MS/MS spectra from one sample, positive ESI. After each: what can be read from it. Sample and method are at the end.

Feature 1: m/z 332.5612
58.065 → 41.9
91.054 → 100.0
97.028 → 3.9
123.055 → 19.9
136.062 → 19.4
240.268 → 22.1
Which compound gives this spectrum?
Low-mass fragments fit 123.055 C6H7N2O+, 91.054 C7H7+, 58.065 C3H8N+. Often a marker: 91.054 (benzyl or tropylium); isomers are possible. The spectrum may be mixed. RT 12.3 min. Energy setting: 50.

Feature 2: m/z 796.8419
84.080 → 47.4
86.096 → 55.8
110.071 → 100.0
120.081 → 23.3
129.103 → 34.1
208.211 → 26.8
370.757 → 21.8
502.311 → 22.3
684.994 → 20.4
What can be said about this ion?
Low-mass fragments fit 120.081 C8H10N+, 110.071 C5H8N3+, 86.096 C5H12N+, 84.080 C5H10N+. Often a marker: 120.081 (phenylalanine immonium), 110.071 (histidine immonium), 86.096 (leucine or isoleucine immonium); isomers are possible. The spectrum may be mixed. RT 12.4 min. Energy setting: 50.

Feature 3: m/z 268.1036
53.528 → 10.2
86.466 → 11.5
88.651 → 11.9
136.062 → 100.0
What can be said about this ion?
Ion formula C10H14N5O4+; adduct and structure open. This scan alone may not settle the call. Confidence 0.94. RT 12.4 min. Energy setting: 50.
Annotated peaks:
136.062 C5H6N5+
Ranked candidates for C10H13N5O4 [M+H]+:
2-(hydroxymethyl)-5-(2-imino-1H-purin-9-yl)oxolane-3,4-diol, N=c1nc2c(c[nH]1)ncn2C1OC(CO)C(O)C1O: 12%
Adenosine, Nc1ncnc2c1ncn2C1OC(CO)C(O)C1O: 5%
2-(6-aminopurin-9-yl)oxane-3,4,5-triol, Nc1ncnc2c1ncn2C1OCC(O)C(O)C1O: 3%
none of these: 80%

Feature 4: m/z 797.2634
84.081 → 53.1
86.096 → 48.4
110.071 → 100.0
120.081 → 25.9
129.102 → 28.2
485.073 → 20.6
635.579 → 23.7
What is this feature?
Low-mass fragments fit 129.102 C6H13N2O+, 110.071 C5H8N3+, 86.096 C5H12N+, 84.081 C5H10N+. Often a marker: 110.071 (histidine immonium), 86.096 (leucine or isoleucine immonium), 84.081 (lysine or pipecolate immonium); isomers are possible. RT 12.4 min. Energy setting: 50.

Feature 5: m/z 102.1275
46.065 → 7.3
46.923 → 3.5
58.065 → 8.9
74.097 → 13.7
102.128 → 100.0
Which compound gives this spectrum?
[M+H]+ of C6H15N, probably Triethylamine, CCN(CC)CC. Likely class: Organonitrogen compounds. Confidence 0.71. RT 12.3 min. Energy setting: 50.
Annotated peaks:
102.128 C6H16N+ (precursor)
74.097 C4H12N+
58.065 C3H8N+
46.065 C2H8N+
Ranked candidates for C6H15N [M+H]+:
Triethylamine, CCN(CC)CC: 71%
none of these: 29%

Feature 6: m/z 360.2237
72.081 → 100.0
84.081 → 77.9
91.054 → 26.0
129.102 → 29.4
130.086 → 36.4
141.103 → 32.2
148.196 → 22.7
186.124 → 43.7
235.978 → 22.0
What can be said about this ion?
C15H30N5O5+; most likely C15H29N5O5 as [M+H]+. No structure assigned. Confidence 0.72. RT 12.4 min. Energy setting: 50.
Annotated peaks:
186.124 C8H16N3O2+
130.086 C6H12NO2+
129.102 C6H13N2O+
91.054 C7H7+
84.081 C5H10N+
72.081 C4H10N+

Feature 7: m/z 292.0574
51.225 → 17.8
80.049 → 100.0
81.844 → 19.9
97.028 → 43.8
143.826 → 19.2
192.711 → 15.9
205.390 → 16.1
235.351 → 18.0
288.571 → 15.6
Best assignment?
Tentative composition C10H15NO7P+. Confidence 0.51. RT 12.4 min. Energy setting: 50.
Annotated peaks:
97.028 C5H5O2+
80.049 C5H6N+
Ranked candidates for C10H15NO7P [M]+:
O=P(O)(O)OCC1OC([n+]2ccccc2)C(O)C1O: 10%
none of these: 90%

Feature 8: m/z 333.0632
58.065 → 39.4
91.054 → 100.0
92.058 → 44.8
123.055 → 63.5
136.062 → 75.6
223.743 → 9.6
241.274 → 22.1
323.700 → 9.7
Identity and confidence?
Low-mass fragments fit 136.062 C5H6N5+, 123.055 C6H7N2O+, 91.054 C7H7+, 58.065 C3H8N+. Often a marker: 136.062 (protonated adenine), 91.054 (benzyl or tropylium); isomers are possible. The spectrum may be mixed. RT 12.4 min. Energy setting: 50.

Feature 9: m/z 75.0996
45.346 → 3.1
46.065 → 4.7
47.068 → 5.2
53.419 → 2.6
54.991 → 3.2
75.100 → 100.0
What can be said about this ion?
Ion formula C4H12N+; adduct and structure open. The selected precursor is its M+1 isotope peak. RT 12.4 min. Energy setting: 50.

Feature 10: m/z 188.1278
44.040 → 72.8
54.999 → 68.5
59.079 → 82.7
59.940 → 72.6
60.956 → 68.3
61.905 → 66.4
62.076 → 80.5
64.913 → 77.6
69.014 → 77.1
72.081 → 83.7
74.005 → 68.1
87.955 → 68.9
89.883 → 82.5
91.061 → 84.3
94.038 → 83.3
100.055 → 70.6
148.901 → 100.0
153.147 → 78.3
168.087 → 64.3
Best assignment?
Tentative composition C9H18NO3+. This scan alone may not settle the call. Much of the strong signal is not assigned to this ion. RT 12.3 min. Energy setting: 50.

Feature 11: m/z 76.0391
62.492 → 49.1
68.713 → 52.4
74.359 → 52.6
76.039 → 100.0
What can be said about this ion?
Tentative composition C2H6NO2+. May be an in-source fragment. Much of the strong signal is not assigned to this ion. RT 12.4 min. Energy setting: 50.

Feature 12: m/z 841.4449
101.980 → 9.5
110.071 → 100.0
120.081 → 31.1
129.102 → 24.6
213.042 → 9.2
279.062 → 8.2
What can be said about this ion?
Low-mass fragments fit 129.102 C6H13N2O+, 120.081 C8H10N+, 110.071 C5H8N3+. Often a marker: 120.081 (phenylalanine immonium), 110.071 (histidine immonium); isomers are possible. The spectrum may be mixed. RT 12.3 min. Energy setting: 50.

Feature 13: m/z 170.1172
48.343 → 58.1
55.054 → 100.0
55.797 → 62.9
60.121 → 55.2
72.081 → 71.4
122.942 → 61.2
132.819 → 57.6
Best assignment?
C9H16NO2+; most likely C9H15NO2 as [M+H]+. No structure assigned. Much of the strong signal is not assigned to this ion. RT 12.3 min. Energy setting: 50.

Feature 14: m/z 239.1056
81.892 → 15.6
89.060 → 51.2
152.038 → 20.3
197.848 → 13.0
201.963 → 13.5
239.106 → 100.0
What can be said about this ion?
Tentative composition C8H19N2O4S+. Confidence 0.64. The spectrum may be mixed. RT 12.4 min. Energy setting: 50.
Annotated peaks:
239.106 C8H19N2O4S+ (precursor)
152.038 C4H10NO3S+
89.060 C4H9O2+
Ranked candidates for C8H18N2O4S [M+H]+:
4-(2-Hydroxyethyl)-1-piperazineethanesulfonic acid, O=S(=O)(O)CCN1CCN(CCO)CC1: 37%
none of these: 63%

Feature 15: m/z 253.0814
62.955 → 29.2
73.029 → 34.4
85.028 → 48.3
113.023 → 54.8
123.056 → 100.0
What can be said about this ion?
C11H13N2O5+; most likely C11H12N2O5 as [M+H]+. No structure assigned. Confidence 0.78. RT 12.4 min. Energy setting: 50.
Annotated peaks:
123.056 C6H7N2O+
113.023 C5H5O3+
85.028 C4H5O2+
73.029 C3H5O2+

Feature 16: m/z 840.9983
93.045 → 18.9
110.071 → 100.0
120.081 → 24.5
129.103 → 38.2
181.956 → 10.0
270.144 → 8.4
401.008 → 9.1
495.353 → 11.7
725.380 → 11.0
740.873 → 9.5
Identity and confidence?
Low-mass fragments fit 120.081 C8H10N+, 110.071 C5H8N3+, 93.045 C5H5N2+. Often a marker: 120.081 (phenylalanine immonium), 110.071 (histidine immonium); isomers are possible. The spectrum may be mixed. RT 12.4 min. Energy setting: 50.

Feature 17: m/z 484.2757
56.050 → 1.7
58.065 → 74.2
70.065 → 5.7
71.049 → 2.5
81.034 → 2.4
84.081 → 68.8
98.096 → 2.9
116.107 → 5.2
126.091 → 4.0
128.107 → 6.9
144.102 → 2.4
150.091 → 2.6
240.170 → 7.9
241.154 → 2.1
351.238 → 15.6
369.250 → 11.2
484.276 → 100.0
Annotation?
Ranked ion formulas (unconfirmed): C21H42NO11+ 0.15. Low-mass fragments fit 128.107 C7H14NO+, 126.091 C7H12NO+, 116.107 C6H14NO+, 84.081 C5H10N+, 70.065 C4H8N+, 58.065 C3H8N+. Often a marker: 84.081 (lysine or pipecolate immonium); isomers are possible. RT 12.4 min. Energy setting: 50.

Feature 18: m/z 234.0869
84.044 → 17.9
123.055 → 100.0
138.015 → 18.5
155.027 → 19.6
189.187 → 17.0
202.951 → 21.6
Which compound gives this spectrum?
Tentative composition C11H12N3O3+. This scan alone may not settle the call. Confidence 0.70. RT 12.4 min. Energy setting: 50.
Annotated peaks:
123.055 C6H7N2O+
84.044 C4H6NO+

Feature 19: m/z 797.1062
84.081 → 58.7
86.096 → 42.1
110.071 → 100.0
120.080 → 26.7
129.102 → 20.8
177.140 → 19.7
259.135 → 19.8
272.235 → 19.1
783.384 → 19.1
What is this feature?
Low-mass fragments fit 129.102 C6H13N2O+, 110.071 C5H8N3+, 86.096 C5H12N+, 84.081 C5H10N+. Often a marker: 110.071 (histidine immonium), 86.096 (leucine or isoleucine immonium), 84.081 (lysine or pipecolate immonium); isomers are possible. The spectrum may be mixed. RT 12.3 min. Energy setting: 50.

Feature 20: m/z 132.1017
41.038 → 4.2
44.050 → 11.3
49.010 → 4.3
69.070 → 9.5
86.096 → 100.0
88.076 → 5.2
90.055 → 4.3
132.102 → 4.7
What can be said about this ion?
[M+H]+ of C6H13NO2; probably Leucine, CC(C)CC(N)C(=O)O or a near isomer. Likely class: Carboxylic acids and derivatives. Confidence 0.82. RT 12.3 min. Energy setting: 50.
Annotated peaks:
132.102 C6H14NO2+ (precursor)
90.055 C3H8NO2+
88.076 C4H10NO+
86.096 C5H12N+
69.070 C5H9+
44.050 C2H6N+
41.038 C3H5+
Ranked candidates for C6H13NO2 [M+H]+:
Leucine, CC(C)CC(N)C(=O)O: 82%
none of these: 18%

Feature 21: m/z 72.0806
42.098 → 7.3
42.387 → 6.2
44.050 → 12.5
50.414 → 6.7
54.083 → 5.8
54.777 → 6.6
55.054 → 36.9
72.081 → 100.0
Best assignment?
C4H10N+; most likely C4H9N as [M+H]+. No structure assigned. Confidence 0.84. RT 12.4 min. Energy setting: 50.
Annotated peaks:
72.081 C4H10N+ (precursor)
55.054 C4H7+
44.050 C2H6N+
Ranked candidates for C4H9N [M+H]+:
Pyrrolidine, C1CCNC1: 18%
none of these: 82%

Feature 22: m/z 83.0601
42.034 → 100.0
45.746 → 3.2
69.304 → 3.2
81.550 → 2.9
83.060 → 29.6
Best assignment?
Ion formula C4H7N2+; adduct and structure open. This scan alone may not settle the call. Confidence 0.98. RT 12.4 min. Energy setting: 50.
Annotated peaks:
83.060 C4H7N2+ (precursor)
42.034 C2H4N+

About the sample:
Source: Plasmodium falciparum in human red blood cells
Acquired on: Thermo Orbitrap Exploris 240
Sample: time: 8 h; strain: PfD7-GFP; treatment: vehicle (DMSO); health: infected; material: red blood cells; chromatography: HILIC; Atlantis Premier BEH Z-HILIC (100 x 2.1mm, 1.7um)
Study: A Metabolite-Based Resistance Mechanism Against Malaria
